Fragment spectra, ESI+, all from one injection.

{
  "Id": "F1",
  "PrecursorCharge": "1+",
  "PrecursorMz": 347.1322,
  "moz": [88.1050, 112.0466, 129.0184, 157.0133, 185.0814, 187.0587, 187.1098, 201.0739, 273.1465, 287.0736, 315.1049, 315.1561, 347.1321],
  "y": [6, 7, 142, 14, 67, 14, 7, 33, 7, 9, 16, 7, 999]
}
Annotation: C13H24NaO9+; most likely C13H24O9 as [M+Na]+. No structure assigned. tR 116 s.
Peaks:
  347.1321 = precursor
  315.1049 = C12H20NaO8+ (CH4O lost)
  287.0736 = C10H16NaO8+ (C3H8O lost)
  201.0739 = C7H14NaO5+
  187.0587 = C6H12NaO5+
  185.0814 = C9H13O4+
  157.0133 = C6H5O5+
  129.0184 = C5H5O4+

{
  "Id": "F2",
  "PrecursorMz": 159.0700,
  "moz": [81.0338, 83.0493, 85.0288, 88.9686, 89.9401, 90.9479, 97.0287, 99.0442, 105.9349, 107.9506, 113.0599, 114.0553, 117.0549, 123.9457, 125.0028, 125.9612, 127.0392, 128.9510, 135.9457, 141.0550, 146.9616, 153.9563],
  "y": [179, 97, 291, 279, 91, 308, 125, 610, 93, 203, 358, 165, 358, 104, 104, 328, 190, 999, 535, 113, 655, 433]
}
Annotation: Reads as inorganic or metal-containing ion. A better scan would help confirm this. tR 132 s.

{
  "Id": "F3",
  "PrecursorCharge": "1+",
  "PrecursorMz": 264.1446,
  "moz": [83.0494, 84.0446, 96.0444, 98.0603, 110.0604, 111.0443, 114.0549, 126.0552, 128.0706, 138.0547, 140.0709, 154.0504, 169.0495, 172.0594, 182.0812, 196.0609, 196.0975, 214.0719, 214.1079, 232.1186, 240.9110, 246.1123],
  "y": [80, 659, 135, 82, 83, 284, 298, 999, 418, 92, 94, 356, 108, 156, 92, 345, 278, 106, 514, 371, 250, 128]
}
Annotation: C11H22NO6+; most likely C11H21NO6 as [M+H]+. No structure assigned. tR 115 s.
Peaks:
  232.1186 = C10H18NO5+ (CH4O lost)
  214.1079 = C10H16NO4+ (CH6O2 lost)
  196.0975 = C10H14NO3+ (CH8O3 lost)
  182.0812 = C9H12NO3+ (C2H10O3 lost)
  169.0495 = C8H9O4+ (C3H13NO2 lost)
  140.0709 = C7H10NO2+
  138.0547 = C7H8NO2+
  128.0706 = C6H10NO2+
  126.0552 = C6H8NO2+
  114.0549 = C5H8NO2+
  111.0443 = C6H7O2+
  110.0604 = C6H8NO+
  98.0603 = C5H8NO+
  96.0444 = C5H6NO+
  84.0446 = C4H6NO+
  83.0494 = C5H7O+

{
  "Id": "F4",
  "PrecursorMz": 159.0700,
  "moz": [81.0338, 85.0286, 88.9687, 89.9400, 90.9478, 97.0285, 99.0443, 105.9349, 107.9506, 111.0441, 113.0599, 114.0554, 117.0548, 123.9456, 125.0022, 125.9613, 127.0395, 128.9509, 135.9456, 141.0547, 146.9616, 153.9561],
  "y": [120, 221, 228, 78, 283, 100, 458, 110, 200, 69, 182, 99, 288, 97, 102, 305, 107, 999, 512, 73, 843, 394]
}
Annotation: Reads as inorganic or metal-containing ion. A better scan would help confirm this. tR 95 s.

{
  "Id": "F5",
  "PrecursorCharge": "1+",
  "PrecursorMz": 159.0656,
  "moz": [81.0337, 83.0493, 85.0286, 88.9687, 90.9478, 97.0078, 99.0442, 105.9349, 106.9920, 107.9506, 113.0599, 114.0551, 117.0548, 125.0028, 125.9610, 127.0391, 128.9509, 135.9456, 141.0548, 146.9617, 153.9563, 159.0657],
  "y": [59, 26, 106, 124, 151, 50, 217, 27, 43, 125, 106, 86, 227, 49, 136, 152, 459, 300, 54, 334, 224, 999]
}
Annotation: C7H11O4+; most likely C7H10O4 as [M+H]+. No structure assigned. Much of the strong signal is not assigned to this ion. tR 143 s.

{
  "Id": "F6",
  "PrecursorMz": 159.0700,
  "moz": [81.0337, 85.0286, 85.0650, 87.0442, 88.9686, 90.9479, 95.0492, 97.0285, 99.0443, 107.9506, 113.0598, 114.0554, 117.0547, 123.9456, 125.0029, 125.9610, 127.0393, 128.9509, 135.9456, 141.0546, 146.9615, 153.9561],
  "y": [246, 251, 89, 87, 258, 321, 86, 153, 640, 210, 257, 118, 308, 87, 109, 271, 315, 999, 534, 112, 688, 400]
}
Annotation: Reads as inorganic or metal-containing ion. A better scan would help confirm this. tR 116 s.

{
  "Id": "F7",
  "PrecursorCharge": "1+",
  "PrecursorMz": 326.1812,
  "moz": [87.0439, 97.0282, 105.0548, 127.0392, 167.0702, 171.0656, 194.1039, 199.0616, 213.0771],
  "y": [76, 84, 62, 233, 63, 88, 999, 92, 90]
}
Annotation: Tentative composition C13H28NO8+. This ion alone may not settle the call. tR 93 s.

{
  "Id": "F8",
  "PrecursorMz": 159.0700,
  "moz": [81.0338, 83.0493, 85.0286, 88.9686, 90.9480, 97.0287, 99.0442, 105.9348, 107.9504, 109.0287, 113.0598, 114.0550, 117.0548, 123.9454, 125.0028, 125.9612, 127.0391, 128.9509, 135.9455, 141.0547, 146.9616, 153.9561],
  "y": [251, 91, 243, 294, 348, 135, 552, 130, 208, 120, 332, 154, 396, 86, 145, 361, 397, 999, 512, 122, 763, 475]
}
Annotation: Reads as inorganic or metal-containing ion. A better scan would help confirm this. tR 137 s.

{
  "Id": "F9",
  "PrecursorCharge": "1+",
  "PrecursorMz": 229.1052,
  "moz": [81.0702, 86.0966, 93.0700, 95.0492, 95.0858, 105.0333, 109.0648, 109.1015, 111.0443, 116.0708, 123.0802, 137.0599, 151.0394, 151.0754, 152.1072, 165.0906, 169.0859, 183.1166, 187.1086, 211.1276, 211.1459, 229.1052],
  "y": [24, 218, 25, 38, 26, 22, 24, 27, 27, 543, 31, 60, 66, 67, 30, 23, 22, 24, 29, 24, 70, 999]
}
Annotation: Fragments with one fitting formula: 152.1072 C9H14NO+, 123.0802 C8H11O+, 95.0492 C6H7O+, 86.0966 C5H12N+. Possible markers: 86.0966 (leucine or isoleucine immonium). tR 150 s.

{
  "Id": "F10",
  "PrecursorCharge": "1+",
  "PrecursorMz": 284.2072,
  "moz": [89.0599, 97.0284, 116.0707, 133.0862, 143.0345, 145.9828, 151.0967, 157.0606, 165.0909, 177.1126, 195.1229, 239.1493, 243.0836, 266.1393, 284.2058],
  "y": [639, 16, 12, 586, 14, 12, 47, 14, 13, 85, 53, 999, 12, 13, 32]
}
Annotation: Tentatively 3,6,9,12,15-Pentaoxaheptadecan-1-ol, CCOCCOCCOCCOCCOCCO (C12H26O6, [M+NH4]+). Likely class: Organooxygen compounds. tR 136 s.
Structure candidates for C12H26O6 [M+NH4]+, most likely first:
  3,6,9,12,15-Pentaoxaheptadecan-1-ol, CCOCCOCCOCCOCCOCCO (55%)
  other (45%)
Peaks:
  284.2058 = precursor
  239.1493 = C10H23O6+ (C2H7N lost)
  195.1229 = C8H19O5+ (C4H11NO lost)
  151.0967 = C6H15O4+
  133.0862 = C6H13O3+
  89.0599 = C4H9O2+

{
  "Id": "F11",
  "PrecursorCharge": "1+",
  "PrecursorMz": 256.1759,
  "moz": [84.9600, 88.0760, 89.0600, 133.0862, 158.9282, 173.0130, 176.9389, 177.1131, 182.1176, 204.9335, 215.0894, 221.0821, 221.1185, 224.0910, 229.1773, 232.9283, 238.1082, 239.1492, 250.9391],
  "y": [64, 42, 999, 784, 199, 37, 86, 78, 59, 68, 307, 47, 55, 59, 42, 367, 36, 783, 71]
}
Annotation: Tentatively pentaethylene glycol, OCCOCCOCCOCCOCCO (C10H22O6, [M+NH4]+). This ion alone may not settle the call. tR 148 s.
Peaks:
  239.1492 = C10H23O6+ (NH3 lost)
  177.1131 = C8H17O4+ (C2H9NO2 lost)
  133.0862 = C6H13O3+
  89.0600 = C4H9O2+

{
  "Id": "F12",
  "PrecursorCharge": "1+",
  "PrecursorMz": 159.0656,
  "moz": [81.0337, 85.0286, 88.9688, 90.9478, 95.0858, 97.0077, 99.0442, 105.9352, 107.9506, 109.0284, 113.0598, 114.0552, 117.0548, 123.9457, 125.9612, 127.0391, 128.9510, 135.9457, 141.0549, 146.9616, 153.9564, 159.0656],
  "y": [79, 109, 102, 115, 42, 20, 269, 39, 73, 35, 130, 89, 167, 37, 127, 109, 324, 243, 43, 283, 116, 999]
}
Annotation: C7H11O4+; most likely C7H10O4 as [M+H]+. No structure assigned. tR 148 s.

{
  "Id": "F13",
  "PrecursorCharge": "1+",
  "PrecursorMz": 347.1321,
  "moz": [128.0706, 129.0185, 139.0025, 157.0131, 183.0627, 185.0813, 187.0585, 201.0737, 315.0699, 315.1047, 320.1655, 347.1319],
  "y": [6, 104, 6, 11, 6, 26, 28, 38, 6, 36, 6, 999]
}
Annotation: C13H24NaO9+; most likely C13H24O9 as [M+Na]+. No structure assigned. tR 138 s.
Peaks:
  347.1319 = precursor
  315.1047 = C12H20NaO8+ (CH4O lost)
  201.0737 = C7H14NaO5+
  187.0585 = C6H12NaO5+
  185.0813 = C9H13O4+
  183.0627 = C7H12NaO4+
  157.0131 = C6H5O5+
  129.0185 = C5H5O4+

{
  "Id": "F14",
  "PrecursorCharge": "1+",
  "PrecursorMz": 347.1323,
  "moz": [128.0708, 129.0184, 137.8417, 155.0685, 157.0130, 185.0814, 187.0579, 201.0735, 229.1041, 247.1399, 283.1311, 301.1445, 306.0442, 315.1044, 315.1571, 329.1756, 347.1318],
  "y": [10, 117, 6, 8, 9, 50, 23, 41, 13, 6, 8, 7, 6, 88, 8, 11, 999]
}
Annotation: C13H24NaO9+; most likely C13H24O9 as [M+Na]+. No structure assigned. tR 132 s.
Peaks:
  347.1318 = precursor
  315.1044 = C12H20NaO8+ (CH4O lost)
  229.1041 = C9H18NaO5+
  201.0735 = C7H14NaO5+
  187.0579 = C6H12NaO5+
  185.0814 = C9H13O4+
  157.0130 = C6H5O5+
  155.0685 = C6H12NaO3+
  129.0184 = C5H5O4+

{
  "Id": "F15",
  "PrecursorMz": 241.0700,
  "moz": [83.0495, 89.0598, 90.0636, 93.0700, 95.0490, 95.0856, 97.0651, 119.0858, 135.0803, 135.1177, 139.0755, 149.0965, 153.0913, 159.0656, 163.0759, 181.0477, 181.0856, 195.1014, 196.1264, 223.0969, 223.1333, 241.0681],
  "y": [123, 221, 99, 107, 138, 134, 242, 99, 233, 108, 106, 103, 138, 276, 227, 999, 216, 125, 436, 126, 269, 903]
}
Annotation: C9H14NaO6+; most likely C9H14O6 as [M+Na]+. No structure assigned. tR 96 s.
Peaks:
  241.0681 = precursor
  181.0477 = C7H10NaO4+ (C2H4O2 lost)
  159.0656 = C7H11O4+ (C2H3NaO2 lost)
  139.0755 = C8H11O2+
  97.0651 = C6H9O+
  95.0856 = C7H11+
  95.0490 = C6H7O+
  93.0700 = C7H9+
  89.0598 = C4H9O2+
  83.0495 = C5H7O+

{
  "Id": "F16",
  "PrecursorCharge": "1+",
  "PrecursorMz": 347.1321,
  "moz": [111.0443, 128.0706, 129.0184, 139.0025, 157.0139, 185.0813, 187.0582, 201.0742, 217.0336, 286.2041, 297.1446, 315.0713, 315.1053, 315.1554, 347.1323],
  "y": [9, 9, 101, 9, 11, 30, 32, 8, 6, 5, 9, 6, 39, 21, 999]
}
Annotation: C13H24NaO9+; most likely C13H24O9 as [M+Na]+. No structure assigned. tR 127 s.
Peaks:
  347.1323 = precursor
  315.1053 = C12H20NaO8+ (CH4O lost)
  201.0742 = C7H14NaO5+
  187.0582 = C6H12NaO5+
  185.0813 = C9H13O4+
  157.0139 = C6H5O5+
  129.0184 = C5H5O4+
  111.0443 = C6H7O2+

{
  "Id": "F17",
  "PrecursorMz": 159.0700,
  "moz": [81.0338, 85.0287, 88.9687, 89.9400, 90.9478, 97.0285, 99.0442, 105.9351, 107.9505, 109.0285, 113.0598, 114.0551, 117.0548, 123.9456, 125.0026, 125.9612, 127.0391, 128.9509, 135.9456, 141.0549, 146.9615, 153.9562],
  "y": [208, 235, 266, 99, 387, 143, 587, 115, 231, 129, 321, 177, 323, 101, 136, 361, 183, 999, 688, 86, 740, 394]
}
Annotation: Reads as inorganic or metal-containing ion. A better scan would help confirm this. tR 121 s.

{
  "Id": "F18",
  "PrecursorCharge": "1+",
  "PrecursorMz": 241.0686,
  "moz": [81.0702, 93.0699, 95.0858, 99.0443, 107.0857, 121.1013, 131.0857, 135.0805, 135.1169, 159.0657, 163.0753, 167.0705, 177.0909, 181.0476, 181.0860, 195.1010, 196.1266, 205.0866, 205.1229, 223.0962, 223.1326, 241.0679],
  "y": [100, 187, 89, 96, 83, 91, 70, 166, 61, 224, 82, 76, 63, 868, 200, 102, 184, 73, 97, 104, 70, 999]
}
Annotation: Tentative composition C9H14NaO6+. tR 89 s.
Structure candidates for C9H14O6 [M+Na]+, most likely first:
  triacetin, CC(=O)OCC(COC(C)=O)OC(C)=O (32%)
  other (68%)
Peaks:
  241.0679 = precursor
  181.0476 = C7H10NaO4+ (C2H4O2 lost)
  167.0705 = C9H11O3+ (H3NaO3 lost)
  159.0657 = C7H11O4+ (C2H3NaO2 lost)
  99.0443 = C5H7O2+
  95.0858 = C7H11+
  93.0699 = C7H9+
  81.0702 = C6H9+

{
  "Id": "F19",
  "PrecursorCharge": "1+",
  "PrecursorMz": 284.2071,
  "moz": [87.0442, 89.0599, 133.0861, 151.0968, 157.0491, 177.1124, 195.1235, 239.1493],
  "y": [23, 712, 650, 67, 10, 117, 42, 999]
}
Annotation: Tentatively 3,6,9,12,15-Pentaoxaheptadecan-1-ol, CCOCCOCCOCCOCCOCCO (C12H26O6, [M+NH4]+). Likely class: Organooxygen compounds. tR 142 s.
Structure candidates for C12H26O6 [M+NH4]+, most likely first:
  3,6,9,12,15-Pentaoxaheptadecan-1-ol, CCOCCOCCOCCOCCOCCO (55%)
  other (45%)
Peaks:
  239.1493 = C10H23O6+ (C2H7N lost)
  195.1235 = C8H19O5+ (C4H11NO lost)
  151.0968 = C6H15O4+
  133.0861 = C6H13O3+
  89.0599 = C4H9O2+

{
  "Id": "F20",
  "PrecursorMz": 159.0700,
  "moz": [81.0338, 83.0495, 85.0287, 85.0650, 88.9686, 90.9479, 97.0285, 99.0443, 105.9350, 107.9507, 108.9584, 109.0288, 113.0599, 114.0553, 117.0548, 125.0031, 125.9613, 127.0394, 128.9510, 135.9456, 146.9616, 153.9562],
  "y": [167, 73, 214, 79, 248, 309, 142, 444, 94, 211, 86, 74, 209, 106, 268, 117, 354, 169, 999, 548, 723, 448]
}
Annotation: Reads as inorganic or metal-containing ion. A better scan would help confirm this. tR 105 s.

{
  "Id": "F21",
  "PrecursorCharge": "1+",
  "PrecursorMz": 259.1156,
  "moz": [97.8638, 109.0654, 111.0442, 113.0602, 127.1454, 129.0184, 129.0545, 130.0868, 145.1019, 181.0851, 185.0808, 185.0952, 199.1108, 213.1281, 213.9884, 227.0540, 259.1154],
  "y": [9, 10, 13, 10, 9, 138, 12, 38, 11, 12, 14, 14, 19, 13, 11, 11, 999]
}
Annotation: Fragments with one fitting formula: 145.1019 C11H13+, 130.0868 C6H12NO2+, 129.0545 C6H9O3+, 109.0654 C7H9O+. tR 124 s.

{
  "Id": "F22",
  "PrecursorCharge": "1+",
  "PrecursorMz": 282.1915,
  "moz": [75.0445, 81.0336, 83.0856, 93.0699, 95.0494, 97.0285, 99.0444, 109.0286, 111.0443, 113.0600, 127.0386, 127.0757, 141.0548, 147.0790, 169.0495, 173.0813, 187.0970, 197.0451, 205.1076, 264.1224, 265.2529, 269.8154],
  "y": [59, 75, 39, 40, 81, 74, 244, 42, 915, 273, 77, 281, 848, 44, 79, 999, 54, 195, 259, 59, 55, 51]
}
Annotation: Tentative composition C12H28NO6+. This ion alone may not settle the call. tR 123 s.
Peaks:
  205.1076 = C9H17O5+ (C3H11NO lost)
  187.0970 = C9H15O4+ (C3H13NO2 lost)
  141.0548 = C7H9O3+
  127.0757 = C7H11O2+
  127.0386 = C6H7O3+
  113.0600 = C6H9O2+
  111.0443 = C6H7O2+
  109.0286 = C6H5O2+
  99.0444 = C5H7O2+
  97.0285 = C5H5O2+
  95.0494 = C6H7O+
  93.0699 = C7H9+
  81.0336 = C5H5O+
  75.0445 = C3H7O2+

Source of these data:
Source given for the study: environmental samples
Acquired on: Q Exactive
Sample: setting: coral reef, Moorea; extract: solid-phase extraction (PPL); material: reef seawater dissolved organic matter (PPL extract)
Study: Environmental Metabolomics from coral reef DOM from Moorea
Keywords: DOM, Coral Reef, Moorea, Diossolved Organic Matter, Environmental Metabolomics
